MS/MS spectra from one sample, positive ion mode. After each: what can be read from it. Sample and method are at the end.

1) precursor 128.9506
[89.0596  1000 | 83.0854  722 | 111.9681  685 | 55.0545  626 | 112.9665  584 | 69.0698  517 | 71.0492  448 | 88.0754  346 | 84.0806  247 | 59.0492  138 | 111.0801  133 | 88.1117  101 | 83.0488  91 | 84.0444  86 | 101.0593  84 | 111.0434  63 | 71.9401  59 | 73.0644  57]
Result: Not annotated. Eluted at 573 s.

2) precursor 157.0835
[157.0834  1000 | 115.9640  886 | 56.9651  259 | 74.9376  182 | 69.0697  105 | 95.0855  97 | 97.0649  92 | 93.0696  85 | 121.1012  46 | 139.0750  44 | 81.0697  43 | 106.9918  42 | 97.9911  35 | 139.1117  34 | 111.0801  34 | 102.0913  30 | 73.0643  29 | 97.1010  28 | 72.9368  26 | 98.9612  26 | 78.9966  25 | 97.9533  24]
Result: Ion formula C6H14NaO3+; adduct and structure open. Another ion of the same compound would help confirm this. Much of the strong signal is not assigned to this ion. Eluted at 567 s.

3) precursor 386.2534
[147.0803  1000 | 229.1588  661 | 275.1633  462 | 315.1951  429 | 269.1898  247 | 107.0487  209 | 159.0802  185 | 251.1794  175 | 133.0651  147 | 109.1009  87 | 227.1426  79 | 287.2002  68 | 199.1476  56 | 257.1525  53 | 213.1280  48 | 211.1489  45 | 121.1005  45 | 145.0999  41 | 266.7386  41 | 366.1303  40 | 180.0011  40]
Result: Candidate ion formulas, none certain: C20H36NO6+, score 0.52. Assuming C20H36NO6+: fragment formulas: 315.1951 C20H27O3+, 287.2002 C19H27O2+, 275.1633 C17H23O3+, 269.1898 C19H25O+, 257.1525 C17H21O2+, 251.1794 C19H23+, 211.1489 C16H19+, 199.1476 C15H19+, 159.0802 C11H11O+, 147.0803 C10H11O+, 133.0651 C9H9O+, 121.1005 C9H13+, 109.1009 C8H13+, 107.0487 C7H7O+. Eluted at 563 s.

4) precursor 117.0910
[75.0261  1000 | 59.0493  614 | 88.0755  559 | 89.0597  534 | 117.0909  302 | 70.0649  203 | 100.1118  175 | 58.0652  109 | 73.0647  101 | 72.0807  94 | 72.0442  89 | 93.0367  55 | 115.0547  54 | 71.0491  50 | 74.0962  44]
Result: Possibly a dimer of the ion at 59.0493. Precursor loses C2H4 to 89.0597. By mass alone: 89.0597 C4H9O2+, 88.0755 C4H10NO+, 72.0807 C4H10N+, 72.0442 C3H6NO+, 70.0649 C4H8N+, 59.0493 C3H7O+, 58.0652 C3H8N+. Possible markers: 89.0597 (polyethylene glycol unit), 70.0649 (proline immonium). Eluted at 577 s.

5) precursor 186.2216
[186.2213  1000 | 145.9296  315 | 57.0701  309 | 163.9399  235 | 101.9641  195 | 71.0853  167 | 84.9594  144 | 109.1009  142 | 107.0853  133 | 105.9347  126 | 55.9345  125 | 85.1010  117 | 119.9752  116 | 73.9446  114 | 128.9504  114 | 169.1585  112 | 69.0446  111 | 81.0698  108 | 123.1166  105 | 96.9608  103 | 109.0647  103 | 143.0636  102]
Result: Ion formula C12H28N+; adduct and structure open. Much of the strong signal is not assigned to this ion. Eluted at 564 s.

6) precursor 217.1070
[155.0700  1000 [C8H11O3+ (C2H6O2 lost)] | 173.0807  818 [C8H13O4+ (C2H4O lost)] | 217.1063  692 [precursor] | 111.0439  517 [C6H7O2+] | 83.0490  273 [C5H7O+] | 101.0593  121 [C5H9O2+] | 199.0960  89 [C10H15O4+ (H2O lost)] | 69.0697  73 [C5H9+] | 89.0594  51 [C4H9O2+] | 156.0732  31 | 129.0541  25 | 157.9664  25 | 129.0696  25 | 128.9508  23 | 127.0749  22 | 85.0644  22 | 174.0841  21 | 111.1166  21 | 55.0543  20 | 67.0541  18 | 131.0015  17 | 83.0852  17]
Result: Tentatively Lactone G (AA-DEG), O=C1CCCCC(=O)OCCOCCO1 (C10H16O5, [M+H]+). Eluted at 567 s.
Structure candidates for C10H16O5 [M+H]+, most likely first: Lactone G (AA-DEG), O=C1CCCCC(=O)OCCOCCO1 (62%) | other (38%)

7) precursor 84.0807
[84.0807  1000 [precursor] | 56.0497  466 [C3H6N+ (C2H4 lost)] | 68.9832  257]
Result: Tentative composition C5H10N+. Eluted at 576 s.
Structure candidates for C5H9N [M+H]+, most likely first: Pentanenitrile, CCCCC#N (16%) | 2-Methylbutyronitrile, CCC(C)C#N (6%) | 1-methyl-1-azaspiro[2.2]pentane, CN1CC12CC2 (3%) | other (75%)

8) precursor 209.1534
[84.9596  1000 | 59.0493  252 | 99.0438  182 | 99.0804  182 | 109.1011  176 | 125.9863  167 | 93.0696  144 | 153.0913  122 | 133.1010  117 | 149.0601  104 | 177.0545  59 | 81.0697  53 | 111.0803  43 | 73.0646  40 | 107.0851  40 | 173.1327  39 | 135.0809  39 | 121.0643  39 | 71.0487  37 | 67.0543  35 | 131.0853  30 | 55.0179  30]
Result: Ion formula C13H21O2+; adduct and structure open. Much of the strong signal is not assigned to this ion. Eluted at 570 s.

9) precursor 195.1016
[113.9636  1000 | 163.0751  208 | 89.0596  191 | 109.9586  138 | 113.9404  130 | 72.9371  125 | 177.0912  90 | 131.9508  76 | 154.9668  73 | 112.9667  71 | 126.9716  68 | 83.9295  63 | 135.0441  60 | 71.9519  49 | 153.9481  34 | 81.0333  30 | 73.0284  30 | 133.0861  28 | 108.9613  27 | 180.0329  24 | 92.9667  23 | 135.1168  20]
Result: Likely formula C11H14O3 ([M+H]+, ion C11H15O3+). Much of the strong signal is not assigned to this ion. Eluted at 567 s.

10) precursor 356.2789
[161.0959  1000 [C11H13O+] | 249.1846  989 | 177.0908  409 [C11H13O2+] | 176.1193  354 [C12H16O+•] | 118.0774  180 [C9H10+•] | 250.1887  80 | 162.0989  72 | 175.1118  56 [C12H15O+] | 160.1245  54 | 159.0803  50 [C11H11O+] | 133.0645  28 | 159.1168  24 | 178.0946  24 | 135.0799  23 | 133.1013  22 | 107.0856  15 | 177.1234  15 | 277.9868  14 | 160.1043  13 | 89.9630  13 | 128.1062  13 | 148.1230  12]
Result: Tentatively 1,4-bis(2-tert-butylperoxypropan-2-yl)benzene, CC(C)(C)OOC(C)(C)c1ccc(C(C)(C)OOC(C)(C)C)cc1 (C20H34O4, [M+NH4]+). Eluted at 573 s.
Structure candidates for C20H34O4 [M+NH4]+, most likely first: 1,4-bis(2-tert-butylperoxypropan-2-yl)benzene, CC(C)(C)OOC(C)(C)c1ccc(C(C)(C)OOC(C)(C)C)cc1 (57%) | other (43%)

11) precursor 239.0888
[105.0334  1000 [C7H5O+] | 163.0751  625 [C10H11O2+ (H5NaO3 lost)] | 239.0891  325 [precursor] | 59.0493  295 [C3H7O+] | 103.0752  44 [C5H11O2+] | 149.0230  41 | 107.0864  41 | 123.0804  35 | 64.8897  33 | 95.0490  32 | 117.0923  32]
Result: Tentatively Lactone G (AA-DEG), O=C1CCCCC(=O)OCCOCCO1 (C10H16O5, [M+Na]+). Another ion of the same compound would help confirm this. Eluted at 568 s.

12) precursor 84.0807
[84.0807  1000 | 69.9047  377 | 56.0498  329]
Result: Ion formula C5H10N+; adduct and structure open. A better scan would help confirm this. Eluted at 565 s.

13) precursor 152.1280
[73.0646  1000 [C4H9O+ (C2H9NO2 lost)] | 89.0595  563 [C4H9O2+ (C2H9NO lost)] | 135.1013  381 [C6H15O3+ (NH3 lost)] | 117.0908  192 [C6H13O2+ (H2O + NH3 lost)] | 115.9638  134 | 88.0039  66 | 111.9678  57 | 78.9988  51 | 107.0852  48 | 59.0491  46 [C3H7O+ (C3H11NO2 lost)] | 117.9592  45 | 74.0678  42 | 100.0136  42 | 93.0697  42 | 136.1047  32 | 91.0083  28 | 89.0018  28 | 125.0596  26 | 109.0646  14 | 90.0629  14 | 83.9967  13 | 138.9803  12]
Result: Tentatively 2-(2-Ethoxyethoxy)ethanol, CCOCCOCCO (C6H14O3, [M+NH4]+). Class: Organooxygen compounds. Eluted at 571 s.
Structure candidates for C6H14O3 [M+NH4]+, most likely first: 2-(2-Ethoxyethoxy)ethanol, CCOCCOCCO (66%) | other (34%)

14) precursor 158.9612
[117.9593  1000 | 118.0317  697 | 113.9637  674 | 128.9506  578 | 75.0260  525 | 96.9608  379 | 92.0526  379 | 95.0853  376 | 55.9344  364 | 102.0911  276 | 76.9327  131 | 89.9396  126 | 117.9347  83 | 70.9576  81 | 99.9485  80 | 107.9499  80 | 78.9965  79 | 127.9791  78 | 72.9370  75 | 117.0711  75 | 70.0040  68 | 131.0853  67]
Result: Reads as inorganic or metal-containing ion. Eluted at 574 s.

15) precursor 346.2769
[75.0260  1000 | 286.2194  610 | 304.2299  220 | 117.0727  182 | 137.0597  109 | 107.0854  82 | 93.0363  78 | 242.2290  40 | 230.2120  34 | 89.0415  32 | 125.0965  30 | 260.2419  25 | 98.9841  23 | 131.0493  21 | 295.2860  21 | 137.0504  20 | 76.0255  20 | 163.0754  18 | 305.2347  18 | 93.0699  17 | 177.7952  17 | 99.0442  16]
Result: Candidate ion formulas, none certain: C19H40NO2S+, score 0.27. Precursor loses C3H6 to 304.2299. By mass alone: 107.0854 C8H11+. Eluted at 567 s.

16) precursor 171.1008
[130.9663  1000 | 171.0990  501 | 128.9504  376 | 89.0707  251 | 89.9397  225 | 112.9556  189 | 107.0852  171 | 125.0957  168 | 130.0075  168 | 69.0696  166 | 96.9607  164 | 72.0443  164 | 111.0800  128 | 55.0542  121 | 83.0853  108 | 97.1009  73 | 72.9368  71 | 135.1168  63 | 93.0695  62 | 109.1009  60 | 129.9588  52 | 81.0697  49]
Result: Precursor loses CH2O2 to 125.0957, C2H4O2 to 111.0800, CH2O2 + H2O to 107.0852. By mass alone: 109.1009 C8H13+, 107.0852 C8H11+, 97.1009 C7H13+, 93.0695 C7H9+, 83.0853 C6H11+, 69.0696 C5H9+, 55.0542 C4H7+. Eluted at 570 s.

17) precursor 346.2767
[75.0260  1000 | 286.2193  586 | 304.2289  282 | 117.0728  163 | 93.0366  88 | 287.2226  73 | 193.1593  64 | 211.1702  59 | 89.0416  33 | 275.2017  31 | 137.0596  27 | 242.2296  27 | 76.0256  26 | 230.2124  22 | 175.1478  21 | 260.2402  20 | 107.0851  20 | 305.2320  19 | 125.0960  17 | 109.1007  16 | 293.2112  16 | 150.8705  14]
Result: Candidate ion formulas, none certain: C19H40NO2S+, score 0.16. Precursor loses C3H6 to 304.2289. Eluted at 577 s.

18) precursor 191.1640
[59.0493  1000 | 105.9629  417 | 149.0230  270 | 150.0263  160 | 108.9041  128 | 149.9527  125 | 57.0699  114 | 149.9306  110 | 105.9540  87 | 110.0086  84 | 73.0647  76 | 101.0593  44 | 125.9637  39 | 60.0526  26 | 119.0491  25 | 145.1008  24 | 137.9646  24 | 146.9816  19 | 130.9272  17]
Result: Likely formula C10H22O3 ([M+H]+, ion C10H23O3+). Much of the strong signal is not assigned to this ion. Eluted at 565 s.

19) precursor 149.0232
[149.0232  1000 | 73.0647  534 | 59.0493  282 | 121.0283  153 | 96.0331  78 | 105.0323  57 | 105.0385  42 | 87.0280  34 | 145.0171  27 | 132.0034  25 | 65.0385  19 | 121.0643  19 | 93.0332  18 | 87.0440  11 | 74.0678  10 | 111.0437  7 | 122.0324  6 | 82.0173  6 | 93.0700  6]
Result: Ion formula C8H5O3+; adduct and structure open. Possibly formed in the source. Eluted at 569 s.

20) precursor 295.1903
[157.0493  1000 [C7H9O4+] | 115.0387  261 [C5H7O3+] | 129.0178  259 [C5H5O4+] | 149.0229  159 [C8H5O3+] | 158.0531  83 | 241.1438  53 [C13H21O4+ (C4H6 lost)] | 164.9992  45 | 133.0489  44 [C5H9O4+] | 248.8291  42 | 166.0942  39 | 53.9561  30]
Result: Likely formula C17H26O4 ([M+H]+, ion C17H27O4+). Eluted at 575 s.

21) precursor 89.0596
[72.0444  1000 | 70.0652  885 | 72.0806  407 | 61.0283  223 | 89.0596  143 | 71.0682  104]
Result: Precursor loses C2H4 to 61.0283. By mass alone: 61.0283 C2H5O2+. Eluted at 573 s.

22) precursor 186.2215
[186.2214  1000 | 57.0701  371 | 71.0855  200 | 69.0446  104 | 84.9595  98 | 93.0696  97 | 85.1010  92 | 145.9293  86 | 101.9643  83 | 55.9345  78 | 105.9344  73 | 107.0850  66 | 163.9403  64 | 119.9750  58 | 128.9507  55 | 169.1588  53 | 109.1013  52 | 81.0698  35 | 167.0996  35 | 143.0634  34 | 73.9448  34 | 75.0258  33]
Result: Ion formula C12H28N+; adduct and structure open. Eluted at 575 s.

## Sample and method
Organisms in the study include: Aspergillaceae sp., Meruliaceae sp.
Instrument: Q Exactive Plus
Extract: ethanol swab extract
Material: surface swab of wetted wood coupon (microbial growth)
Method: reverse phase LC-MS/MS, Q Exactive Plus
Study: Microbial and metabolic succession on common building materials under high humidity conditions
